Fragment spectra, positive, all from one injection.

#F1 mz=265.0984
mz 143.0712, int 103
mz 167.0588, int 159, label C11H7N2+ (loss of C5H6O2)
mz 206.0829, int 502
mz 207.0898, int 229, label C14H11N2+ (loss of C2H2O2)
mz 218.0748, int 80
mz 219.0915, int 84, label C15H11N2+ (loss of CH2O2)
mz 235.0843, int 103, label C15H11N2O+ (loss of CH2O)
mz 247.0843, int 190, label C16H11N2O+ (loss of H2O)
mz 263.1307, int 97
mz 265.0960, int 1000
Annotation: Likely formula C16H12N2O2 ([M+H]+, ion C16H13N2O2+). RT 251 s.
Possible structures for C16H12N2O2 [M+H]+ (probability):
  Perlolyrine, OCc1ccc(-c2nccc3c2[nH]c2ccccc23)o1 0.46
  OCc1ccc(-c2nccc3[nH]c4ccccc4c23)o1 0.10
  [2-(9H-pyrido[3,4-b]indol-1-yl)furan-3-yl]methanol, OCc1ccoc1-c1nccc2c1[nH]c1ccccc12 0.04
  none of these 0.40

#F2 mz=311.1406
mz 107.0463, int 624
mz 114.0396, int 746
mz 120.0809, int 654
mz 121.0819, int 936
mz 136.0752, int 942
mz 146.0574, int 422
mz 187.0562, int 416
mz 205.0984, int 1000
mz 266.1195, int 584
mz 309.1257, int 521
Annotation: Best ion formula, uncertain: C18H19N2O3+. RT 229 s.

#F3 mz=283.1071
mz 150.0507, int 68, label C6H9NNaO2+
mz 181.0837, int 81
mz 195.0888, int 88, label C11H12N2Na+ (loss of C3H4O3)
mz 209.1053, int 157, label C12H14N2Na+ (loss of C2H2O3)
mz 223.0942, int 84
mz 237.1013, int 332, label C13H14N2NaO+ (loss of CH2O2)
mz 238.1005, int 85
mz 265.0970, int 381, label C14H14N2NaO2+ (loss of H2O)
mz 281.0979, int 138
mz 283.1052, int 1000, label precursor
Annotation: Likely formula C14H16N2O3 ([M+Na]+, ion C14H16N2NaO3+). This ion alone may not settle the call. RT 182 s.

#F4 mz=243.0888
mz 130.0631, int 80, label C9H8N+
mz 145.0754, int 185, label C9H9N2+ (loss of C3H2N2O2)
mz 157.0716, int 58
mz 170.0699, int 141, label C10H8N3+ (loss of C2H3NO2)
mz 172.0852, int 413, label C10H10N3+ (loss of C2HNO2)
mz 173.0934, int 61
mz 198.0667, int 293, label C11H8N3O+ (loss of CH3NO)
mz 200.0841, int 67
mz 216.0779, int 135, label C11H10N3O2+ (loss of HCN)
mz 243.0872, int 1000, label precursor
Annotation: [M+H]+ of C12H10N4O2, probably lumichrome, Cc1cc2nc3[nH]c(=O)[nH]c(=O)c3nc2cc1C. Likely class: Pteridines and derivatives. RT 257 s.
Possible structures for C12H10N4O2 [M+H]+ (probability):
  lumichrome, Cc1cc2nc3[nH]c(=O)[nH]c(=O)c3nc2cc1C 0.81
  none of these 0.19

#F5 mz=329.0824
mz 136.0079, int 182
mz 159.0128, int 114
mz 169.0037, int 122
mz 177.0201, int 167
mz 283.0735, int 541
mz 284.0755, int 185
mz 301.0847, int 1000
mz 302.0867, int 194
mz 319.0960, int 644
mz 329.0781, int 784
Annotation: Best ion formula, uncertain: C21H13O4+. This ion alone may not settle the call. RT 215 s.

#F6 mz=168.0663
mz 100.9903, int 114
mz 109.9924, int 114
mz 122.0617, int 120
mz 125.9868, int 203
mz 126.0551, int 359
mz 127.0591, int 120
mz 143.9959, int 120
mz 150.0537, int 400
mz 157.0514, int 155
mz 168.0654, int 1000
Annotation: Likely formula C8H9NO3 ([M+H]+, ion C8H10NO3+). RT 267 s.

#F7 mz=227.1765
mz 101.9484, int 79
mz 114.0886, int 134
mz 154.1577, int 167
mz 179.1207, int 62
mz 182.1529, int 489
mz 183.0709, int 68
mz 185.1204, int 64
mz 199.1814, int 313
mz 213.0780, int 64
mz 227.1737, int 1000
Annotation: Ion formula C12H23N2O2+; adduct and structure open. This scan alone may not settle the call. RT 284 s.

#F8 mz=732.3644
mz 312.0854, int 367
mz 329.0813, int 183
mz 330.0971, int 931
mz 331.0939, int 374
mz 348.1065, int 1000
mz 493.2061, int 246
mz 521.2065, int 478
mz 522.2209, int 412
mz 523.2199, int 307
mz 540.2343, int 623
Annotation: Tentative formulas, best first: C38H54NO13+ (97% of fragment height). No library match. RT 188 s.

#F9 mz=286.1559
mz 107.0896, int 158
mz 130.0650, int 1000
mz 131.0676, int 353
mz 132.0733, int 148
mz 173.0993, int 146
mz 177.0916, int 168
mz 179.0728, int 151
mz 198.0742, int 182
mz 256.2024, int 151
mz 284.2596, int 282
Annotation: Best ion formula, uncertain: C16H20N3O2+. This scan alone may not settle the call. RT 258 s.

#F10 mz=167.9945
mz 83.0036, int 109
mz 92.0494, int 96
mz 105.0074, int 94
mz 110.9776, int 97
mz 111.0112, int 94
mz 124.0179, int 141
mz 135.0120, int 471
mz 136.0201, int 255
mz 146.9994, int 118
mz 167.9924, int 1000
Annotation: Tentatively 2-Mercaptobenzothiazole, Sc1nc2ccccc2s1 (C7H5NS2, [M+H]+). RT 302 s.

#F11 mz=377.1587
mz 139.0013, int 76
mz 216.0890, int 1000
mz 217.0901, int 220
mz 242.0989, int 95, label C11H16NO5+
mz 255.1077, int 72, label C10H15N4O4+
mz 268.9722, int 73
mz 282.0593, int 78, label C13H8N5O3+ (loss of C3H13NO2)
mz 292.0259, int 80
mz 345.1289, int 292, label C15H17N6O4+ (loss of CH4O)
mz 377.1542, int 826, label precursor
Annotation: Tentatively COC(=O)NC(CCc1c(C)nc2n(C)c3nc[nH]c3c(=O)n12)C(=O)OC (C16H20N6O5, [M+H]+). This scan alone may not settle the call. RT 208 s.
Possible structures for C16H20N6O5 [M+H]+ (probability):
  COC(=O)NC(CCc1c(C)nc2n(C)c3nc[nH]c3c(=O)n12)C(=O)OC 0.62
  none of these 0.38

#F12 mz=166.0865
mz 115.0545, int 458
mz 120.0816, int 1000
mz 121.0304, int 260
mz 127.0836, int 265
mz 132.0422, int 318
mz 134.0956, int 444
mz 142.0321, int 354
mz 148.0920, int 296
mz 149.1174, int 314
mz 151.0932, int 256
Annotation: Likely formula C9H11NO2 ([M+H]+, ion C9H12NO2+). Much of the strong signal is not assigned to this ion. RT 180 s.

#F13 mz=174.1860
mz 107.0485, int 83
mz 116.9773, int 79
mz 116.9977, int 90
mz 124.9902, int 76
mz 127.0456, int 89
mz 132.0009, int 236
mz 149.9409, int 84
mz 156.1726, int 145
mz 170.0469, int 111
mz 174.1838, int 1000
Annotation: Best ion formula, uncertain: C10H24NO+. This scan alone may not settle the call. RT 265 s.

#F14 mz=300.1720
mz 130.0650, int 1000, label C9H8N+
mz 131.0696, int 337
mz 137.1329, int 119, label C10H17+
mz 170.0546, int 195
mz 181.0463, int 129
mz 193.0508, int 123
mz 217.1324, int 148, label C13H17N2O+ (loss of C4H5NO)
mz 275.2623, int 125
mz 298.1680, int 152
mz 300.1720, int 294, label precursor
Annotation: Best ion formula, uncertain: C17H22N3O2+. RT 285 s.

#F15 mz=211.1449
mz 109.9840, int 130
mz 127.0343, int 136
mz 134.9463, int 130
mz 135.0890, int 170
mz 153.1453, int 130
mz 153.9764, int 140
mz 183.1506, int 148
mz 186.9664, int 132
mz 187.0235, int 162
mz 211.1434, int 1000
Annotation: Best ion formula, uncertain: C11H19N2O2+. Much of the strong signal is not assigned to this ion. RT 219 s.

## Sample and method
Organism or sample type: Streptococcus infantis
MS platform: maXis
Preparation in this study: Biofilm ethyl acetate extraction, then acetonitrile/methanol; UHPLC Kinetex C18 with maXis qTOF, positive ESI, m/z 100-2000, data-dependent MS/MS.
Material: biofilm extract
Study: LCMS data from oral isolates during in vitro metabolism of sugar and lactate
